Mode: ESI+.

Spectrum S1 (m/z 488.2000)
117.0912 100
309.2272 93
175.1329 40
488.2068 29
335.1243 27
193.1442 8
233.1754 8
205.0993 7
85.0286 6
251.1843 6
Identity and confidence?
By mass alone: 117.0912 C6H13O2+, 85.0286 C4H5O2+. RT = 146 s

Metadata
Organism: Cucumis melo
MS platform: Q Exactive
Sample metadata: treatment: Pseudomonas 3610; material: leaf 6
Study: bacterized plants
